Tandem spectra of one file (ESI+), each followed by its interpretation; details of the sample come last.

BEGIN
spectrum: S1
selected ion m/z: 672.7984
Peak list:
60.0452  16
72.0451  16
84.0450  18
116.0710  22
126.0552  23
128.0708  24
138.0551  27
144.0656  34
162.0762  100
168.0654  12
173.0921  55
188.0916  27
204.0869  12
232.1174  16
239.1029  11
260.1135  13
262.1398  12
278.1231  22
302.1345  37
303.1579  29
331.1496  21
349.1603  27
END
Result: Low-mass fragments fit 173.0921 C7H13N2O3+, 144.0656 C6H10NO3+, 138.0551 C7H8NO2+, 128.0708 C6H10NO2+, 126.0552 C6H8NO2+, 116.0710 C5H10NO2+, 84.0450 C4H6NO+, 72.0451 C3H6NO+. Often a marker: 84.0450 (glutamate or glutamine fragment); isomers are possible. Eluted at 14.4 min.

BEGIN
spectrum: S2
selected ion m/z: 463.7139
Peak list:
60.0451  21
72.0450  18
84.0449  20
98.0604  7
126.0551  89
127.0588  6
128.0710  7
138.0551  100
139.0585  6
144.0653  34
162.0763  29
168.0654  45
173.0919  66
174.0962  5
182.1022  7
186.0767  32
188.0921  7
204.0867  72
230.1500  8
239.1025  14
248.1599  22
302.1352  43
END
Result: Low-mass fragments fit 173.0919 C7H13N2O3+, 144.0653 C6H10NO3+, 138.0551 C7H8NO2+, 128.0710 C6H10NO2+, 126.0551 C6H8NO2+, 98.0604 C5H8NO+, 84.0449 C4H6NO+, 72.0450 C3H6NO+, 60.0451 C2H6NO+. Often a marker: 84.0449 (glutamate or glutamine fragment); isomers are possible. Eluted at 11.7 min.

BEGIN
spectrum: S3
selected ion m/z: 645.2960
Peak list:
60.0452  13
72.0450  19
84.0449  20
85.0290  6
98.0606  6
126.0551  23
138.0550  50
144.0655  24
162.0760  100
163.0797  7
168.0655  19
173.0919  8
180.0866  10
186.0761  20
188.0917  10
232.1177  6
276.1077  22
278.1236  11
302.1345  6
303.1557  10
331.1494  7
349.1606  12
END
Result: Low-mass fragments fit 173.0919 C7H13N2O3+, 144.0655 C6H10NO3+, 138.0550 C7H8NO2+, 126.0551 C6H8NO2+, 98.0606 C5H8NO+, 85.0290 C4H5O2+, 84.0449 C4H6NO+, 72.0450 C3H6NO+, 60.0452 C2H6NO+. Often a marker: 84.0449 (glutamate or glutamine fragment); isomers are possible. Eluted at 13.0 min.

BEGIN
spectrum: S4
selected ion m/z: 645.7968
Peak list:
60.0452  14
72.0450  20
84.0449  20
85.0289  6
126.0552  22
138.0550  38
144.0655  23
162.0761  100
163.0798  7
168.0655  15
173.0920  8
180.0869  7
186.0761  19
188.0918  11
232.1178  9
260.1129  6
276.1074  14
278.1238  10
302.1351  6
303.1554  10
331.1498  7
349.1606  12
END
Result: Low-mass fragments fit 173.0920 C7H13N2O3+, 144.0655 C6H10NO3+, 138.0550 C7H8NO2+, 126.0552 C6H8NO2+, 85.0289 C4H5O2+, 84.0449 C4H6NO+, 72.0450 C3H6NO+, 60.0452 C2H6NO+. Often a marker: 84.0449 (glutamate or glutamine fragment); isomers are possible. Eluted at 13.0 min.

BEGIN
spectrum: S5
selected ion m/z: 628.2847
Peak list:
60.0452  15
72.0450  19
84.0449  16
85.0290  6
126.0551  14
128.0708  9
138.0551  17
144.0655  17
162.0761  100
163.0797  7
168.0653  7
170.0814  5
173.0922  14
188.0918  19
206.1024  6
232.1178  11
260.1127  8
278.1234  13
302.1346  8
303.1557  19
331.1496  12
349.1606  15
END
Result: Low-mass fragments fit 173.0922 C7H13N2O3+, 170.0814 C8H12NO3+, 144.0655 C6H10NO3+, 138.0551 C7H8NO2+, 128.0708 C6H10NO2+, 126.0551 C6H8NO2+, 85.0290 C4H5O2+, 84.0449 C4H6NO+, 72.0450 C3H6NO+, 60.0452 C2H6NO+. Often a marker: 84.0449 (glutamate or glutamine fragment); isomers are possible. Eluted at 13.0 min.

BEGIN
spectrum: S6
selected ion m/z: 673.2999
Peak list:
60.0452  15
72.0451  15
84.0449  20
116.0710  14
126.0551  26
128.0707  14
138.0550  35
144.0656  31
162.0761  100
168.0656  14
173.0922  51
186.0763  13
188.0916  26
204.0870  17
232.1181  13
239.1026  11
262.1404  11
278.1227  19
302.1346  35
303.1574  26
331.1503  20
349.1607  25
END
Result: Low-mass fragments fit 173.0922 C7H13N2O3+, 168.0656 C8H10NO3+, 144.0656 C6H10NO3+, 138.0550 C7H8NO2+, 128.0707 C6H10NO2+, 126.0551 C6H8NO2+, 116.0710 C5H10NO2+, 84.0449 C4H6NO+, 72.0451 C3H6NO+, 60.0452 C2H6NO+. Often a marker: 84.0449 (glutamate or glutamine fragment); isomers are possible. Eluted at 14.5 min.

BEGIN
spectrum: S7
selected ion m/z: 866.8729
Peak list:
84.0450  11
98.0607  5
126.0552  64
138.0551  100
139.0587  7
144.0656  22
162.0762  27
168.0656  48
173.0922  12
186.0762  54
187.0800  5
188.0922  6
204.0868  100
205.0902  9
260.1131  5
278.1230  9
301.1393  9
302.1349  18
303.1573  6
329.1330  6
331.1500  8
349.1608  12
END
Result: Low-mass fragments fit 173.0922 C7H13N2O3+, 168.0656 C8H10NO3+, 144.0656 C6H10NO3+, 138.0551 C7H8NO2+, 126.0552 C6H8NO2+, 98.0607 C5H8NO+, 84.0450 C4H6NO+. Eluted at 15.9 min.

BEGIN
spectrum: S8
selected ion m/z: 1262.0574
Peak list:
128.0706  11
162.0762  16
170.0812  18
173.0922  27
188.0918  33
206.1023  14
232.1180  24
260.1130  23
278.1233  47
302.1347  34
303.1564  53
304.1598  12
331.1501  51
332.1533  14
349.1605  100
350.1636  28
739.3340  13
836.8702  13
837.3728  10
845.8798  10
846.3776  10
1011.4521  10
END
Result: Low-mass fragments fit 173.0922 C7H13N2O3+, 128.0706 C6H10NO2+. Eluted at 15.1 min.

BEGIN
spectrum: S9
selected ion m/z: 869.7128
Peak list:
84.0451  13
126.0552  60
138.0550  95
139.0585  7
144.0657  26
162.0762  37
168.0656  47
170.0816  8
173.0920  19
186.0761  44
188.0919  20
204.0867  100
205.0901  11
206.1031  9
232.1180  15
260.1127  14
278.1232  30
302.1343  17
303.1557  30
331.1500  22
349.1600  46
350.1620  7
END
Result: Low-mass fragments fit 173.0920 C7H13N2O3+, 170.0816 C8H12NO3+, 168.0656 C8H10NO3+, 144.0657 C6H10NO3+, 138.0550 C7H8NO2+, 126.0552 C6H8NO2+, 84.0451 C4H6NO+. Eluted at 14.5 min.

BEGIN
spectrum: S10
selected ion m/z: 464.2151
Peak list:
60.0452  18 "C2H6NO+"
72.0452  20 "C3H6NO+"
84.0449  34 "C4H6NO+"
98.0605  5 "C5H8NO+"
126.0552  84 "C6H8NO2+"
127.0588  7
128.0705  6 "C6H10NO2+"
138.0550  100 "C7H8NO2+"
139.0584  11
144.0655  33 "C6H10NO3+"
162.0760  30 "C6H12NO4+"
168.0654  50 "C8H10NO3+"
169.0692  5
173.0920  70
186.0762  39 "C8H12NO4+"
188.0922  15 "C8H14NO4+"
204.0866  71 "C8H14NO5+"
205.0899  12
239.1030  14
248.1608  21
301.1387  5
302.1341  37
END
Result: C20H34NO11+; most likely C20H33NO11 as [M+H]+. No structure assigned. Likely class: Organooxygen compounds. (p = 0.77). Eluted at 11.8 min.
Ranked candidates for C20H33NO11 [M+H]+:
  preferred name), CC(=O)NC1C(OCC2OC3OC(C)(C)OC3C3OC(C)(C)OC23)OC(CO)C(O)C1O, p=0.14
  none of these, p=0.86

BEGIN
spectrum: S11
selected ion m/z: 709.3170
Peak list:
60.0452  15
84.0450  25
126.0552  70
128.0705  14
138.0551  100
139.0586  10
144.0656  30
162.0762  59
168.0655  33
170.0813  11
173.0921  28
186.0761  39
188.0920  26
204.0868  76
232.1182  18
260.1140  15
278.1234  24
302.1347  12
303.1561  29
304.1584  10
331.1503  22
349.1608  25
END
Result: Formula candidates: C41H45N2O9+ (score 0.10, explains 93%). Low-mass fragments fit 173.0921 C7H13N2O3+, 170.0813 C8H12NO3+, 144.0656 C6H10NO3+, 138.0551 C7H8NO2+, 126.0552 C6H8NO2+, 84.0450 C4H6NO+. Often a marker: 84.0450 (glutamate or glutamine fragment); isomers are possible. Eluted at 14.7 min.

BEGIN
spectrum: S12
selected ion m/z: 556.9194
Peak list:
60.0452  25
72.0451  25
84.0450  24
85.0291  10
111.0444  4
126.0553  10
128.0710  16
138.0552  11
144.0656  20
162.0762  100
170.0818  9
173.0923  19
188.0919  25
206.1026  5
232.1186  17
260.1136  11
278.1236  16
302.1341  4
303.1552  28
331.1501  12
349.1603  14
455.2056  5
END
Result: Low-mass fragments fit 173.0923 C7H13N2O3+, 170.0818 C8H12NO3+, 144.0656 C6H10NO3+, 138.0552 C7H8NO2+, 128.0710 C6H10NO2+, 126.0553 C6H8NO2+, 85.0291 C4H5O2+, 84.0450 C4H6NO+, 72.0451 C3H6NO+. Often a marker: 84.0450 (glutamate or glutamine fragment); isomers are possible. Eluted at 11.7 min.

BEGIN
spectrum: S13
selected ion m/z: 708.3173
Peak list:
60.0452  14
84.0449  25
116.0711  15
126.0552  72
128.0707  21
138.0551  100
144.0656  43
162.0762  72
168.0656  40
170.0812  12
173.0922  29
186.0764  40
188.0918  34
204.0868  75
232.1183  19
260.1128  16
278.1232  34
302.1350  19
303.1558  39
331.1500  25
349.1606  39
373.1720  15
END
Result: Formula candidates: C37H46N3O11+ (score 0.09, explains 100%). Low-mass fragments fit 173.0922 C7H13N2O3+, 170.0812 C8H12NO3+, 168.0656 C8H10NO3+, 144.0656 C6H10NO3+, 138.0551 C7H8NO2+, 128.0707 C6H10NO2+, 126.0552 C6H8NO2+, 116.0711 C5H10NO2+, 84.0449 C4H6NO+. Often a marker: 84.0449 (glutamate or glutamine fragment); isomers are possible. Eluted at 14.7 min.

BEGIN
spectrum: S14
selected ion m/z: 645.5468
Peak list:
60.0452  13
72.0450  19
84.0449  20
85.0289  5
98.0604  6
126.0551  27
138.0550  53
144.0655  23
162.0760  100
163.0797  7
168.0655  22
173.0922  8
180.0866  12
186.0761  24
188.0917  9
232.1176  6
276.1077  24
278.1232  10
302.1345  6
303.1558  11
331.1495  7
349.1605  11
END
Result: Low-mass fragments fit 173.0922 C7H13N2O3+, 144.0655 C6H10NO3+, 138.0550 C7H8NO2+, 126.0551 C6H8NO2+, 98.0604 C5H8NO+, 85.0289 C4H5O2+, 84.0449 C4H6NO+, 72.0450 C3H6NO+, 60.0452 C2H6NO+. Often a marker: 84.0449 (glutamate or glutamine fragment); isomers are possible. Eluted at 13.0 min.

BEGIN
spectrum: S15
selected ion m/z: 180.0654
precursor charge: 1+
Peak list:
105.0339  12 "C7H5O+ (C2H5NO2 lost)"
106.0655  7 "C7H8N+ (C2H2O3 lost)"
108.0448  70 "C6H6NO+ (C3H4O2 lost)"
109.0481  5
134.0601  33 "C8H8NO+ (CH2O2 lost)"
136.0758  4 "C8H10NO+ (CO2 lost)"
152.0707  100 "C8H10NO2+ (CO lost)"
153.0743  12
162.0913  5
180.0656  47 "C9H10NO3+ (precursor)"
END
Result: C9H10NO3+; most likely C9H9NO3 as [M+H]+. No structure assigned. (p = 0.90). Eluted at 14.6 min.

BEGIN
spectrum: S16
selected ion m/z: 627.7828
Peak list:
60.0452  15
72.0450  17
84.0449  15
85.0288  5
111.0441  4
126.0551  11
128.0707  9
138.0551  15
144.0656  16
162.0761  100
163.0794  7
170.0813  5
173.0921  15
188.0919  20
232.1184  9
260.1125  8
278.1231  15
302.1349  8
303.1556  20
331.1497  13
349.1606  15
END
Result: Low-mass fragments fit 173.0921 C7H13N2O3+, 144.0656 C6H10NO3+, 138.0551 C7H8NO2+, 128.0707 C6H10NO2+, 126.0551 C6H8NO2+, 85.0288 C4H5O2+, 84.0449 C4H6NO+, 72.0450 C3H6NO+, 60.0452 C2H6NO+. Often a marker: 84.0449 (glutamate or glutamine fragment); isomers are possible. Eluted at 13.0 min.

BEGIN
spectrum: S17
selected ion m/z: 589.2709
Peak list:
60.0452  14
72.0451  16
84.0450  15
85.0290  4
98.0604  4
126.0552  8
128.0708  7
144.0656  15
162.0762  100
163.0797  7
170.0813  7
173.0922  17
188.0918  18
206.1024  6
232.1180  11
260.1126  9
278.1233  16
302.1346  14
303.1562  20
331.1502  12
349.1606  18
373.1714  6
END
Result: Low-mass fragments fit 173.0922 C7H13N2O3+, 170.0813 C8H12NO3+, 144.0656 C6H10NO3+, 128.0708 C6H10NO2+, 126.0552 C6H8NO2+, 84.0450 C4H6NO+, 72.0451 C3H6NO+. Eluted at 12.7 min.

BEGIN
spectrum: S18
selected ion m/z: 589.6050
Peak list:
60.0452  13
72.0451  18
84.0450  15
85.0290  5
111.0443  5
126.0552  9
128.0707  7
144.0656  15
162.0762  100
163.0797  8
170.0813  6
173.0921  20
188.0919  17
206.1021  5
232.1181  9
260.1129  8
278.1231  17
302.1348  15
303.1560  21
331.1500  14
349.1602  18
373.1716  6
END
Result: Low-mass fragments fit 173.0921 C7H13N2O3+, 170.0813 C8H12NO3+, 144.0656 C6H10NO3+, 128.0707 C6H10NO2+, 126.0552 C6H8NO2+, 111.0443 C6H7O2+, 84.0450 C4H6NO+, 72.0451 C3H6NO+. Eluted at 12.7 min.

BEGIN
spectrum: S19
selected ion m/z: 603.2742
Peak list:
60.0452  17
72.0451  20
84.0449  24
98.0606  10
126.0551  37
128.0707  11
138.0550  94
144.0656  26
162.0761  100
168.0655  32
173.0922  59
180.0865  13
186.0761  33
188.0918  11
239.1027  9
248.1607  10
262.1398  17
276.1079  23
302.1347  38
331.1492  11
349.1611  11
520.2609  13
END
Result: Low-mass fragments fit 173.0922 C7H13N2O3+, 144.0656 C6H10NO3+, 138.0550 C7H8NO2+, 128.0707 C6H10NO2+, 126.0551 C6H8NO2+, 98.0606 C5H8NO+, 84.0449 C4H6NO+, 72.0451 C3H6NO+, 60.0452 C2H6NO+. Often a marker: 84.0449 (glutamate or glutamine fragment); isomers are possible. Eluted at 13.2 min.

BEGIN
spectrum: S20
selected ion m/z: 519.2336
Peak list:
60.0452  25 "C2H6NO+"
72.0451  32 "C3H6NO+"
84.0450  37 "C4H6NO+"
85.0289  12 "C4H5O2+"
98.0604  9 "C5H8NO+"
126.0552  29 "C6H8NO2+"
128.0706  12 "C6H10NO2+"
138.0551  20 "C7H8NO2+"
144.0656  26 "C6H10NO3+"
162.0761  100 "C6H12NO4+"
163.0795  8
168.0658  7 "C8H10NO3+"
173.0922  15 "C7H13N2O3+"
188.0918  26 "C8H14NO4+"
204.0866  17 "C8H14NO5+"
232.1179  14 "C10H18NO5+"
260.1123  8
278.1233  14 "C11H20NO7+"
302.1345  10 "C12H20N3O6+"
303.1558  23 "C13H23N2O6+"
331.1502  11 "C14H23N2O7+"
349.1606  14 "C14H25N2O8+"
END
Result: Tentative composition C21H35N4O11+. (p = 0.53). Eluted at 12.3 min.

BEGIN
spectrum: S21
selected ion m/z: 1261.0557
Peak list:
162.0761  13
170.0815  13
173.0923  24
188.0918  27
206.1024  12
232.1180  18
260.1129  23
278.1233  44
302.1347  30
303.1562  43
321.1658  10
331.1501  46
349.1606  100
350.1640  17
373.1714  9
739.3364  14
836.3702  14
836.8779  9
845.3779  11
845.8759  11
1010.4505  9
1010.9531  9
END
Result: Low-mass fragments fit 173.0923 C7H13N2O3+, 170.0815 C8H12NO3+. Eluted at 15.1 min.

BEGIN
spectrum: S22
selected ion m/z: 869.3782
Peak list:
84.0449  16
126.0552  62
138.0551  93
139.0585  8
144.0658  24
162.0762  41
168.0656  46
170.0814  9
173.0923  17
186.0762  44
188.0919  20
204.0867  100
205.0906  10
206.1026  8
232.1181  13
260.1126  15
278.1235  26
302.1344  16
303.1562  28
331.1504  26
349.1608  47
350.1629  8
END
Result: Low-mass fragments fit 173.0923 C7H13N2O3+, 170.0814 C8H12NO3+, 168.0656 C8H10NO3+, 144.0658 C6H10NO3+, 138.0551 C7H8NO2+, 126.0552 C6H8NO2+, 84.0449 C4H6NO+. Often a marker: 84.0449 (glutamate or glutamine fragment); isomers are possible. Eluted at 14.5 min.

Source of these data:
Organism or sample type: Clostridium difficile
Instrument: UHPLC dionex 3000- qExactive Focus
Study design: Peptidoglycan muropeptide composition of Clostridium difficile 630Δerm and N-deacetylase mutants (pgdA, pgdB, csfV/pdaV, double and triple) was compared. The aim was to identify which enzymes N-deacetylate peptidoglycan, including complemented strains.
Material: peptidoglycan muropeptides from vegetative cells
Time: 6 h exponential growth
Medium: sporulation medium
Strain: 630Δerm
Data set: 2020 LCMS CdifficilePGs deacetylation
